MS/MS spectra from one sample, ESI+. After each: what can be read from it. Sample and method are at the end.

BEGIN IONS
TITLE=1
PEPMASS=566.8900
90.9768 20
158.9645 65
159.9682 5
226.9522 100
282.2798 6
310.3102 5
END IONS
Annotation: Likely inorganic or metal-containing ion. Retention time: 10.5 min.

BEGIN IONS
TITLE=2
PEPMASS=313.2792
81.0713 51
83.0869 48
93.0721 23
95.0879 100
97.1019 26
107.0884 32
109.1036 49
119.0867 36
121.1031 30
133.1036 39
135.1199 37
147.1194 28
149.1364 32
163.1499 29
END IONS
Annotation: Fragments with one fitting formula: 97.1019 C7H13+, 83.0869 C6H11+, 81.0713 C6H9+. Retention time: 8.0 min.

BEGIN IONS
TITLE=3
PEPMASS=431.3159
81.0718 9
106.0507 72 C3H8NO3+
116.0360 23
121.1025 9 C9H13+
135.1199 17
145.0622 100 C5H9N2O3+
146.0644 13
163.0743 17
233.2310 11
251.2391 28 C17H31O+
280.2667 43 C18H34NO+
326.2732 15
413.3075 7
428.2957 8
END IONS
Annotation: Tentatively N-3-hydroxy-13-methyl-hexadecanoyl glycyl-serine, CC(C)CCCCCCCCCCCC(O)CC(=O)NCC(=O)NC(CO)C(=O)O or a related isomer (C22H42N2O6, [M+H]+). Likely class: Carboxylic acids and derivatives. Retention time: 6.8 min.
Ranked candidates for C22H42N2O6 [M+H]+: N-3-hydroxy-13-methyl-hexadecanoyl glycyl-serine, CC(C)CCCCCCCCCCCC(O)CC(=O)NCC(=O)NC(CO)C(=O)O, p=0.62; CCCCCCCCCCCCCCC(O)CC(=O)NCC(=O)NC(CO)C(=O)O (in silico), p=0.04; none of these, p=0.34

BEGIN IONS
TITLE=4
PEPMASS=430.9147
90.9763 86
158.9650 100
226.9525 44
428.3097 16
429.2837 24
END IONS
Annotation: Reads as salt cluster ion (C6H6O12Na7+). Retention time: 11.0 min.

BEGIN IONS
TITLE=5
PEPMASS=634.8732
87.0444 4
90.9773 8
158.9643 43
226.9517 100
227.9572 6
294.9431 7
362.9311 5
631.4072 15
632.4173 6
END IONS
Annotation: Likely inorganic or metal-containing ion. Retention time: 10.1 min.

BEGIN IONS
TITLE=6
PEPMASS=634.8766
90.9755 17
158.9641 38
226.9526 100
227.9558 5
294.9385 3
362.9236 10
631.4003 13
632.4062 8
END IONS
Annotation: Likely inorganic or metal-containing ion. Retention time: 12.0 min.

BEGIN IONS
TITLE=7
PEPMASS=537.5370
281.2962 11 C18H37N2+
282.2806 100 C18H36NO+
283.2838 22
299.3069 27 C18H39N2O+
300.3132 8
537.5353 5 C34H69N2O2+ (precursor)
END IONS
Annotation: Tentatively N-[2-(hexadecanoylamino)ethyl]hexadecanamide, CCCCCCCCCCCCCCCC(=O)NCCNC(=O)CCCCCCCCCCCCCCC or a related isomer (C34H68N2O2, [M+H]+). Likely class: Fatty Acyls. Retention time: 10.7 min.
Ranked candidates for C34H68N2O2 [M+H]+: N-[2-(hexadecanoylamino)ethyl]hexadecanamide, CCCCCCCCCCCCCCCC(=O)NCCNC(=O)CCCCCCCCCCCCCCC, p=0.68; none of these, p=0.32

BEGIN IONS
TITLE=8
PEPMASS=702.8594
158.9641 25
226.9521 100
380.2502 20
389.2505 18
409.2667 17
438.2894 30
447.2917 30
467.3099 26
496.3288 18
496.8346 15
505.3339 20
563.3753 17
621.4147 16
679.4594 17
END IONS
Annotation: Reads as salt cluster ion (C7H14O21P2Na9+). This scan alone may not settle the call. Retention time: 11.4 min.

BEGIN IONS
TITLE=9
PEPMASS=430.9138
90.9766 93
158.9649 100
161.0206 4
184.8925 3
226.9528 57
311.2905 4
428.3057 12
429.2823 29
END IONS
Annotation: Likely inorganic or metal-containing ion. Retention time: 11.5 min.

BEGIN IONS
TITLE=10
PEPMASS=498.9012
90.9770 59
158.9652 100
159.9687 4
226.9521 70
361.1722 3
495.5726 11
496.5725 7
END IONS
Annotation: Reads as salt cluster ion (C7H3O10F6Na6+). Retention time: 10.6 min.

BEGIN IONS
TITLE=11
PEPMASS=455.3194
95.0865 28 C7H11+
111.0816 51 C7H11O+
121.1041 30
123.0818 100 C8H11O+
133.1029 32 C10H13+
135.1187 37
147.1193 32
149.0981 22
149.1345 20
159.1186 22 C12H15+
161.1345 31
173.1342 21 C13H17+
187.1509 24
191.1468 24
END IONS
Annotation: C29H43O4+; most likely C29H42O4 as [M+H]+. No structure assigned. Retention time: 6.6 min.

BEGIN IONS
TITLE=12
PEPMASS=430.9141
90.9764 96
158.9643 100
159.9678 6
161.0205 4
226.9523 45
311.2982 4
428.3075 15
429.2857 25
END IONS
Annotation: Reads as salt cluster ion (C6H6O12Na7+). Retention time: 10.5 min.

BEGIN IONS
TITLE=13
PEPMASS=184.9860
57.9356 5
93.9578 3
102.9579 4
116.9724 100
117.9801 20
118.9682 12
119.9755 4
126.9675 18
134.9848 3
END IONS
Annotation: Likely inorganic or metal-containing ion. Retention time: 11.9 min.

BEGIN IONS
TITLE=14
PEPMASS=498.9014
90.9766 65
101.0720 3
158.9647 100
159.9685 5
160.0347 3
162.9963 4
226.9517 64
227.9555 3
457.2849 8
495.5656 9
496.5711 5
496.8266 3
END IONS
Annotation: Reads as salt cluster ion (C7H3O10F6Na6+). Retention time: 11.7 min.

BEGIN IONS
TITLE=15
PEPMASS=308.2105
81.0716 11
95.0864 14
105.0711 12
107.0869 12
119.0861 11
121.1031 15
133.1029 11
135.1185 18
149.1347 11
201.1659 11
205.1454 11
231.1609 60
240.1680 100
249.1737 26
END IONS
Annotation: Fragments with one fitting formula: 135.1185 C10H15+, 133.1029 C10H13+, 119.0861 C9H11+, 107.0869 C8H11+, 105.0711 C8H9+, 95.0864 C7H11+. Retention time: 7.6 min.

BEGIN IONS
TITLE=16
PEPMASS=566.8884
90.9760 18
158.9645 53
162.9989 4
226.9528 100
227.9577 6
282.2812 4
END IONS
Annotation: Likely inorganic or metal-containing ion. Retention time: 11.1 min.

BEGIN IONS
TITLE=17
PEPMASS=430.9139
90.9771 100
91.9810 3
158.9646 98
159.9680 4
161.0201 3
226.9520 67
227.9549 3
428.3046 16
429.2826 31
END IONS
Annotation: Reads as salt cluster ion (C6H6O12Na7+). Retention time: 12.1 min.

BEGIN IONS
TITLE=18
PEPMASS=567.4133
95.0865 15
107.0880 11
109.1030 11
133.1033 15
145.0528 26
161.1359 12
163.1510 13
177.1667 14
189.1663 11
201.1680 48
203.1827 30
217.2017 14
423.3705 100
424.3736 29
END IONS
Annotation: Fragments with one fitting formula: 95.0865 C7H11+. Retention time: 8.1 min.

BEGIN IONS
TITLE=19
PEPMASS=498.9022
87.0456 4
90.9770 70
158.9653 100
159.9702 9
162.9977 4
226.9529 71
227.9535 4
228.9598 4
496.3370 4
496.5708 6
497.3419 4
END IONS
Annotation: Reads as salt cluster ion (C7H3O10F6Na6+). Retention time: 12.3 min.

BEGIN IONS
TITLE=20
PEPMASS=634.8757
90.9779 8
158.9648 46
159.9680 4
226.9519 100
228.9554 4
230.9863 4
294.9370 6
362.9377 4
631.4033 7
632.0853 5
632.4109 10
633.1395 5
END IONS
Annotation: Likely inorganic or metal-containing ion. Retention time: 11.3 min.

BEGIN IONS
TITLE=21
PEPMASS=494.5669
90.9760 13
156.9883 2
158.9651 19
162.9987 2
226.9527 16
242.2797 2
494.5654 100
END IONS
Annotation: Ion formula probably C34H72N+. This scan alone may not settle the call. Retention time: 10.7 min.

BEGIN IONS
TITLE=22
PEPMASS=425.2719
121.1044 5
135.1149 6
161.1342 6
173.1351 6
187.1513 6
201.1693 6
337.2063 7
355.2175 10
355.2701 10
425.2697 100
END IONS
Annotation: Ion formula probably C25H38NaO4+. This scan alone may not settle the call. Retention time: 7.0 min.

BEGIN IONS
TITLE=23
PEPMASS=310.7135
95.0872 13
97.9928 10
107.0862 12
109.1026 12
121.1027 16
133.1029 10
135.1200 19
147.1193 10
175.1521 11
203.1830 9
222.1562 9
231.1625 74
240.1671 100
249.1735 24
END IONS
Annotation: Fragments with one fitting formula: 109.1026 C8H13+, 107.0862 C8H11+. Retention time: 7.5 min.

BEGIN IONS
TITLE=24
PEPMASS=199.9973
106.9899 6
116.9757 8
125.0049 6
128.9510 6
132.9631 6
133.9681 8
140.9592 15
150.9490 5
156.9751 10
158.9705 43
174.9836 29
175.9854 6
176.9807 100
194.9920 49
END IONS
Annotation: Likely inorganic or metal-containing ion. Retention time: 12.5 min.

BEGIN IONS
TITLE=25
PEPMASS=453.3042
95.0857 42 C7H11+
107.0862 32 C8H11+
111.0814 48 C7H11O+
121.1017 30 C9H13+
123.0817 100 C8H11O+
133.1026 51 C10H13+
135.1180 51 C10H15+
147.1184 40 C11H15+
149.1338 46 C11H17+
159.1189 28
161.1349 33
163.1518 27
173.1344 38 C13H17+
175.1499 34 C13H19+
END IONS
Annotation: Ion formula probably C29H41O4+. Retention time: 6.6 min.

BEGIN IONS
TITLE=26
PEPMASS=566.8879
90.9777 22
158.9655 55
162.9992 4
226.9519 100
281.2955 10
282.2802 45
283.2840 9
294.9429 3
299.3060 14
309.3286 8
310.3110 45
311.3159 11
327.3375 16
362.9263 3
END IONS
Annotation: Reads as salt cluster ion (C8O8F12Na5+). Retention time: 11.9 min.

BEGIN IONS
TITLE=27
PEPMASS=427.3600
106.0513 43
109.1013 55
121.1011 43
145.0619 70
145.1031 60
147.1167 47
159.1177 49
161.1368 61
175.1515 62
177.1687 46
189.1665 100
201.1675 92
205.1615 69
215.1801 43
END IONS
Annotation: Composition C29H47O2+; not identified further. This scan alone may not settle the call. Retention time: 6.8 min.

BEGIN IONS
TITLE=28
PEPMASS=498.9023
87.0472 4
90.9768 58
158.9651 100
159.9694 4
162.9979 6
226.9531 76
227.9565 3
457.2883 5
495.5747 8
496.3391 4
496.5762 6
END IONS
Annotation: Reads as salt cluster ion (C7H3O10F6Na6+). Retention time: 11.1 min.

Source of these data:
Organism: Mus musculus
Instrument: maXis
Preparation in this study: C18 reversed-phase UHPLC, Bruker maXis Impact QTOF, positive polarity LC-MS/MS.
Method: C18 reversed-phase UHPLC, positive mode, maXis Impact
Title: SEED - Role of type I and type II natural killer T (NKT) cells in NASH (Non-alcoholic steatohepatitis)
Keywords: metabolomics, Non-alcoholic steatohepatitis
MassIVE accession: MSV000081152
